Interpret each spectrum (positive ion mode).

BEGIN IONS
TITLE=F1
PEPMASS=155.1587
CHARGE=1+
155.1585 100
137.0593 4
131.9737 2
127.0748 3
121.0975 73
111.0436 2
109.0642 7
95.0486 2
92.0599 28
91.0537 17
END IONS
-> Not annotated. tR 2.5 min.

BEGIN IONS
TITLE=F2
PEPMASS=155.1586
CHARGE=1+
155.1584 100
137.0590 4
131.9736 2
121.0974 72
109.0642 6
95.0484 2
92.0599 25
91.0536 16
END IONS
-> No confident match or formula. tR 2.6 min.

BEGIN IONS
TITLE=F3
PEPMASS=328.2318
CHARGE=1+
310.0948 4
283.1738 90 C12H27O7+ loss of C2H7N
239.1486 9 C10H23O6+ loss of C4H11NO
195.1222 10 C8H19O5+
177.1114 30 C8H17O4+
151.0957 5 C6H15O4+
133.0853 100 C6H13O3+
107.0698 4
89.0591 63 C4H9O2+
END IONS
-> Tentatively CCOCCOCCOCCOCCOCCOCCO (C14H30O7, [M+NH4]+). Class: Organooxygen compounds. tR 2.6 min.
Ranked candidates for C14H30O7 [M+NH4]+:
- CCOCCOCCOCCOCCOCCOCCO 62%
- not listed 38%

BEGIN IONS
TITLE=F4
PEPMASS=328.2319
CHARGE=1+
328.2328 3 C14H34NO7+ precursor
283.1740 93 C12H27O7+ loss of C2H7N
239.1483 11 C10H23O6+ loss of C4H11NO
195.1220 9 C8H19O5+
177.1114 35 C8H17O4+
151.0958 4 C6H15O4+
133.0854 100 C6H13O3+
107.0697 7 C4H11O3+
89.0592 68 C4H9O2+
END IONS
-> Tentatively CCOCCOCCOCCOCCOCCOCCO (C14H30O7, [M+NH4]+). Class: Organooxygen compounds. tR 2.6 min.
Ranked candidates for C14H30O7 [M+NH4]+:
- CCOCCOCCOCCOCCOCCOCCO 63%
- not listed 37%

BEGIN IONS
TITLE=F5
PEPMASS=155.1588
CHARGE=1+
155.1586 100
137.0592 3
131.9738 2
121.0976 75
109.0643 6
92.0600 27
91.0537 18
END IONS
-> Unassigned. tR 2.7 min.

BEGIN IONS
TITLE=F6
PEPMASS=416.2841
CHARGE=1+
371.2256 21 C16H35O9+ loss of C2H7N
327.2002 6 C14H31O8+ loss of C4H11NO
283.1728 4 C12H27O7+
239.1482 3
221.1394 4
177.1113 30 C8H17O4+
133.0853 100 C6H13O3+
131.0701 3
107.0695 6 C4H11O3+
89.0591 66 C4H9O2+
87.0442 4
END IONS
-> Ion C18H42NO9+, likely [M+NH4]+ of C18H38O9; structure open. tR 3.2 min.
Ranked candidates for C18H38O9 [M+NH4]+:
- 3,6,9,12,15,18,21,24-octaoxahexacosan-1-ol, CCOCCOCCOCCOCCOCCOCCOCCOCCO 41%
- not listed 59%

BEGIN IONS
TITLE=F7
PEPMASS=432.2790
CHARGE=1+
415.2523 4
177.1114 24 C8H17O4+ from *CCOCCOCCOCCO
133.0853 100 C6H13O3+ from *CCOCCOCCO
107.0697 7 C4H11O3+ from *OCCOCCO
89.0592 82 C4H9O2+ from *CCOCCO
87.0435 4 C4H7O2+
END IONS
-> [M+NH4]+ of C18H38O10, probably Nonaethylene glycol, OCCOCCOCCOCCOCCOCCOCCOCCOCCO. tR 3.4 min.
Ranked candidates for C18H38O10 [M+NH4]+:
- Nonaethylene glycol, OCCOCCOCCOCCOCCOCCOCCOCCOCCO 88%
- not listed 12%

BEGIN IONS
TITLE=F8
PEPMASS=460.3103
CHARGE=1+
415.2513 7 C18H39O10+ loss of C2H7N
221.1368 3
177.1115 26 C8H17O4+
133.0854 100 C6H13O3+
107.0699 6 C4H11O3+
89.0592 77 C4H9O2+
87.0433 4 C4H7O2+
END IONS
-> Tentatively PEG-10EO, CCOCCOCCOCCOCCOCCOCCOCCOCCOCCO (C20H42O10, [M+NH4]+). Class: Organooxygen compounds. tR 3.4 min.
Ranked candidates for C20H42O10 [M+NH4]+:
- PEG-10EO, CCOCCOCCOCCOCCOCCOCCOCCOCCOCCO 54%
- not listed 46%

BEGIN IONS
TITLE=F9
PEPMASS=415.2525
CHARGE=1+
297.0569 3
177.1113 13 C8H17O4+
133.0853 84 C6H13O3+
107.0696 10 C4H11O3+
89.0591 100 C4H9O2+
87.0434 6 C4H7O2+
END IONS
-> Tentatively Nonaethylene glycol, OCCOCCOCCOCCOCCOCCOCCOCCOCCO (C18H38O10, [M+H]+). Class: Organooxygen compounds. tR 3.5 min.
Ranked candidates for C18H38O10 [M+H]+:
- Nonaethylene glycol, OCCOCCOCCOCCOCCOCCOCCOCCOCCO 59%
- not listed 41%

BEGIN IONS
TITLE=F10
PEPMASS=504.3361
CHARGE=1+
459.2755 4
177.1115 27 C8H17O4+
133.0854 100 C6H13O3+
131.0699 4 C6H11O3+
107.0697 8 C4H11O3+
89.0592 82 C4H9O2+
87.0436 7 C4H7O2+
END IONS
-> Tentatively CCOCCOCCOCCOCCOCCOCCOCCOCCOCCOCCO (C22H46O11, [M+NH4]+). Class: Organooxygen compounds. tR 3.6 min.
Ranked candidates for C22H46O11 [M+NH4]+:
- CCOCCOCCOCCOCCOCCOCCOCCOCCOCCOCCO 64%
- OCCOCCOCCOCCOCCCCOCCOCCOCCOCCOCCO 3%
- not listed 33%

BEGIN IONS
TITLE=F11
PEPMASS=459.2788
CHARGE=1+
177.1112 13 C8H17O4+ from *CCOCCOCCOCCO
133.0852 83 C6H13O3+ from *CCOCCOCCO
107.0696 8 C4H11O3+ from *OCCOCCO
89.0591 100 C4H9O2+ from *CCOCCO
87.0434 8 C4H7O2+
END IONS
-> [M+H]+ of C20H42O11, probably decaethylene glycol, OCCOCCOCCOCCOCCOCCOCCOCCOCCOCCO. Class: Organooxygen compounds. tR 3.7 min.
Ranked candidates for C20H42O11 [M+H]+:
- decaethylene glycol, OCCOCCOCCOCCOCCOCCOCCOCCOCCOCCO 72%
- not listed 28%

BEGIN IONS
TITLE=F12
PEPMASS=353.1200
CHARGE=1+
353.1194 100 C15H22NaO8+ precursor
335.1461 4
335.1098 8
321.0930 3 C14H18NaO7+ loss of CH4O
309.1301 4 C14H22NaO6+ loss of CO2
307.1133 2 C14H20NaO6+ loss of CH2O2
293.0997 3 C15H17O6+ loss of H5NaO2
291.1195 2 C14H20NaO5+ loss of CH2O3
265.1405 5 C13H22NaO4+ loss of C2O4
237.0726 4 C10H14NaO5+
235.0935 5 C11H16NaO4+
211.0566 2 C8H12NaO5+
209.0774 3 C9H14NaO4+
195.0622 6 C8H12NaO4+
END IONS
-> Ion C15H22NaO8+, likely [M+Na]+ of C15H22O8; structure open. tR 3.7 min.

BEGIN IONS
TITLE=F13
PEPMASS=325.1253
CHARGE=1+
325.1237 100 C14H22NaO7+ precursor
307.1140 7 C14H20NaO6+ loss of H2O
293.0987 3 C13H18NaO6+ loss of CH4O
281.1347 2 C13H22NaO5+ loss of CO2
281.0984 3 C12H18NaO6+ loss of C2H4O
279.1194 3 C13H20NaO5+ loss of CH2O2
267.0829 2 C11H16NaO6+ loss of C3H6O
265.1035 3 C12H18NaO5+ loss of C2H4O2
263.1240 4 C13H20NaO4+ loss of CH2O3
237.0726 3 C10H14NaO5+ loss of C4H8O2
221.0780 3 C10H14NaO4+
209.0786 2
207.0632 2
195.0623 6 C8H12NaO4+
END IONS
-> Ion C14H22NaO7+, likely [M+Na]+ of C14H22O7; structure open. tR 3.7 min.

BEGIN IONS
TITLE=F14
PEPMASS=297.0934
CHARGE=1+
297.0937 100 C12H18NaO7+ precursor
279.1195 8
261.1094 3
253.1039 3 C11H18NaO5+ loss of CO2
237.1087 3
237.0732 4 C10H14NaO5+ loss of C2H4O2
235.1296 3
233.1168 3
211.0567 4 C8H12NaO5+ loss of C4H6O2
209.0786 3
193.0829 8 C9H14NaO3+
179.0673 10 C8H12NaO3+
153.0517 3 C6H10NaO3+
141.0152 3 C4H6NaO4+
END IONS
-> Ion C12H18NaO7+, likely [M+Na]+ of C12H18O7; structure open. tR 3.9 min.

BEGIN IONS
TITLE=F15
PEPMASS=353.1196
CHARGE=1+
353.1192 100 C15H22NaO8+ precursor
335.1458 4
335.1096 5
321.0927 4 C14H18NaO7+ loss of CH4O
309.1303 3 C14H22NaO6+ loss of CO2
307.1139 3 C14H20NaO6+ loss of CH2O2
293.0986 11 C13H18NaO6+ loss of C2H4O2
265.1037 2 C12H18NaO5+ loss of C3H4O3
249.1078 3 C12H18NaO4+
235.0935 4 C11H16NaO4+
225.0724 2 C9H14NaO5+
221.0774 2 C10H14NaO4+
209.0776 2 C9H14NaO4+
197.0408 2 C7H10NaO5+
END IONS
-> Ion C15H22NaO8+, likely [M+Na]+ of C15H22O8; structure open. tR 3.9 min.

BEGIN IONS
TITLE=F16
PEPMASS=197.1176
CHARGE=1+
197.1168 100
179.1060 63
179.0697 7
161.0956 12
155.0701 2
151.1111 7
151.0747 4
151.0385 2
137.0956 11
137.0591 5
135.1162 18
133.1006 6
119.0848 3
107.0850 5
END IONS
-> Precursor loses H2O to 179.1060, 2 H2O to 161.0956, CH2O2 to 151.1111, C2H4O2 to 137.0956. By mass alone: 151.1111 C10H15O+, 151.0747 C9H11O2+, 137.0956 C9H13O+, 137.0591 C8H9O2+, 135.1162 C10H15+, 133.1006 C10H13+, 107.0850 C8H11+. tR 3.9 min.

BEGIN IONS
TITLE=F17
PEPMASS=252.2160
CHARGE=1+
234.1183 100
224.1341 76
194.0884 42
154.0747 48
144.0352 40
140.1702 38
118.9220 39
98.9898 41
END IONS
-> Ion formula probably C12H30NO4+. This scan alone may not settle the call. tR 4.1 min.

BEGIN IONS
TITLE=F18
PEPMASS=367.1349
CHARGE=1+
367.1329 100 C16H24NaO8+ precursor
349.1606 2
349.1230 5 C16H22NaO7+ loss of H2O
335.1092 4 C15H20NaO7+ loss of CH4O
323.1436 3
321.1311 4
307.1138 8 C14H20NaO6+ loss of C2H4O2
263.1241 5 C13H20NaO4+
251.0873 3 C11H16NaO5+
249.1094 3 C12H18NaO4+
237.0721 3 C10H14NaO5+
209.0784 3 C9H14NaO4+
197.0409 3 C7H10NaO5+
195.0623 3 C8H12NaO4+
END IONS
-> Ion C16H24NaO8+, likely [M+Na]+ of C16H24O8; structure open. tR 4.4 min.

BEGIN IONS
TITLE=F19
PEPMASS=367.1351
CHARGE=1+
367.1353 100 C16H24NaO8+ precursor
349.1620 3
349.1247 5 C16H22NaO7+ loss of H2O
335.1099 4
323.1451 3 C15H24NaO6+ loss of CO2
321.1309 3
307.1136 9 C14H20NaO6+ loss of C2H4O2
263.1241 4 C13H20NaO4+
263.0894 2 C14H15O5+
251.0878 2 C11H16NaO5+
249.1084 2 C12H18NaO4+
237.0727 2 C10H14NaO5+
235.0938 3 C11H16NaO4+
225.0744 2 C11H13O5+
END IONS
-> Ion C16H24NaO8+, likely [M+Na]+ of C16H24O8; structure open. tR 4.4 min.

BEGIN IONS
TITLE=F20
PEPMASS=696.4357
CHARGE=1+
177.1111 23 C8H17O4+ from *CCOCCOCCOCCO
175.0954 4
133.0854 100 C6H13O3+ from *CCOCCOCCO
131.0696 10 C6H11O3+
107.0696 8 C4H11O3+ from *OCCOCCO
89.0592 94 C4H9O2+ from *CCOCCO
87.0437 20 C4H7O2+
END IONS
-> [M+NH4]+ of C30H62O16, probably HO-PEG15-OH, OCCOCCOCCOCCOCCOCCOCCOCCOCCOCCOCCOCCOCCOCCOCCO. tR 4.4 min.
Ranked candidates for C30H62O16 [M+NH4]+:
- HO-PEG15-OH, OCCOCCOCCOCCOCCOCCOCCOCCOCCOCCOCCOCCOCCOCCOCCO 89%
- not listed 11%

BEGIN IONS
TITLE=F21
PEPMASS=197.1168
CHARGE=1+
197.1168 100 C11H17O3+ precursor
179.1060 53 C11H15O2+ loss of H2O
179.0699 9
161.0956 9 C11H13O+ loss of 2 H2O
155.1061 7 C9H15O2+ loss of C2H2O
151.1111 10 C10H15O+ loss of CH2O2
151.0750 8 C9H11O2+ loss of C2H6O
151.0387 5
137.0956 10 C9H13O+ loss of C2H4O2
137.0593 9 C8H9O2+ loss of C3H8O
135.1162 12 C10H15+ loss of CH2O3
133.1005 7 C10H13+ loss of CH2O2 + H2O
123.0801 4 C8H11O+ loss of C3H6O2
83.0488 4 C5H7O+
END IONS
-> [M+H]+ of C11H16O3; probably Loliolide, CC1(C)CC(O)CC2(C)OC(=O)C=C12 or a near isomer. tR 4.5 min.
Ranked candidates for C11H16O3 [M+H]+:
- Loliolide, CC1(C)CC(O)CC2(C)OC(=O)C=C12 42%
- not listed 58%

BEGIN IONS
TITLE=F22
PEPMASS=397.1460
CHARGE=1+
397.1448 100 C17H26NaO9+ precursor
379.1342 8 C17H24NaO8+ loss of H2O
365.1195 8 C16H22NaO8+ loss of CH4O
337.1246 6 C15H22NaO7+ loss of C2H4O2
335.1458 5 C16H24NaO6+ loss of CH2O3
293.1317 5
293.1030 5
281.0998 5 C14H17O6+
279.1182 5 C13H20NaO5+
265.1033 5 C12H18NaO5+
251.0885 6 C11H16NaO5+
225.0723 5 C9H14NaO5+
209.0786 6
195.0622 6 C8H12NaO4+
END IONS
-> Ion formula probably C17H26NaO9+. tR 4.5 min.

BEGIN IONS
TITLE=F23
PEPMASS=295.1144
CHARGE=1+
295.1126 100 C13H20NaO6+ precursor
277.1406 6
277.1046 5
263.0884 4 C12H16NaO5+ loss of CH4O
251.1240 3 C12H20NaO4+ loss of CO2
249.1100 5
237.1077 2 C11H18NaO4+ loss of C2H2O2
235.1300 2
235.0932 10 C11H16NaO4+ loss of C2H4O2
231.0990 2 C12H16NaO3+ loss of CH2O2 + H2O
209.0774 3 C9H14NaO4+ loss of C4H6O2
195.0619 11 C8H12NaO4+
193.0829 2 C9H14NaO3+
179.0675 3 C8H12NaO3+
END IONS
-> Ion formula probably C13H20NaO6+. tR 4.5 min.

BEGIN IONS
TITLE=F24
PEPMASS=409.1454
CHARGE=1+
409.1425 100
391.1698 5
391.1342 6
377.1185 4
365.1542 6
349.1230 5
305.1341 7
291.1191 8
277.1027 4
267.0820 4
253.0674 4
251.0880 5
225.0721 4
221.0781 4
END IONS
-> Precursor loses H2O to 391.1342, CH4O to 377.1185, CO2 to 365.1542, C2H4O2 to 349.1230. tR 4.5 min.

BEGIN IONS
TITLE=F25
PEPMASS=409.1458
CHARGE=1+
409.1437 100 C18H26NaO9+ precursor
391.1720 5
391.1331 6
377.1194 6 C17H22NaO8+ loss of CH4O
365.1552 9 C17H26NaO7+ loss of CO2
349.1235 7 C16H22NaO7+ loss of C2H4O2
305.1318 5
291.1198 4 C14H20NaO5+
267.0835 5 C11H16NaO6+
253.0667 5 C10H14NaO6+
251.0882 4 C11H16NaO5+
237.0730 5 C10H14NaO5+
235.0919 5
225.0718 4 C9H14NaO5+
END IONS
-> Ion C18H26NaO9+, likely [M+Na]+ of C18H26O9; structure open. This scan alone may not settle the call. tR 4.5 min.

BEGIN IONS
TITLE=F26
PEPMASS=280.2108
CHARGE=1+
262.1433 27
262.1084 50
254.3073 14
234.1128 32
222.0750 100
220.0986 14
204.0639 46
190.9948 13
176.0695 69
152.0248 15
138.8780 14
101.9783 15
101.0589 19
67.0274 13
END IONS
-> Ion formula probably C13H30NO5+. This spectrum alone may not be enough to confirm it. tR 4.6 min.

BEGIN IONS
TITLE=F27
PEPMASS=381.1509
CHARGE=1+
381.1506 100 C17H26NaO8+ precursor
363.1779 3
363.1414 7
349.1238 4 C16H22NaO7+ loss of CH4O
335.1471 4
321.1305 7
321.0942 3
277.1052 3 C15H17O5+
265.1034 3 C12H18NaO5+
225.0724 3 C9H14NaO5+
211.0574 3 C8H12NaO5+
209.0786 3
195.0621 4 C8H12NaO4+
193.0832 3 C9H14NaO3+
END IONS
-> Ion C17H26NaO8+, likely [M+Na]+ of C17H26O8; structure open. tR 4.6 min.

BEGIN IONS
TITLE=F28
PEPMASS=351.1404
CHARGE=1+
351.1396 100 C16H24NaO7+ precursor
333.1668 4
333.1301 5 C16H22NaO6+ loss of H2O
319.1150 2
307.1504 3 C15H24NaO5+ loss of CO2
305.1341 3 C15H22NaO5+ loss of CH2O2
291.1196 4 C14H20NaO5+ loss of C2H4O2
277.1047 2
251.0877 2 C11H16NaO5+
235.0937 4 C11H16NaO4+
233.1140 2 C12H18NaO3+
219.0983 2 C11H16NaO3+
209.0780 2 C9H14NaO4+
195.0620 3 C8H12NaO4+
END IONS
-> Ion C16H24NaO7+, likely [M+Na]+ of C16H24O7; structure open. tR 4.7 min.

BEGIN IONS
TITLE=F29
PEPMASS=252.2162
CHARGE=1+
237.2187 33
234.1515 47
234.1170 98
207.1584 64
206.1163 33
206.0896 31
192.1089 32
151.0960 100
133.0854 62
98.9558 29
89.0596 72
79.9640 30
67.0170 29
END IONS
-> Ion formula C12H30NO4+; adduct and structure open. This scan alone may not settle the call. tR 4.8 min.

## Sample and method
Source given for the study: environmental samples
Acquired on: LTQ Orbitrap Elite
This injection: material: sea spray aerosol on filter
Dataset: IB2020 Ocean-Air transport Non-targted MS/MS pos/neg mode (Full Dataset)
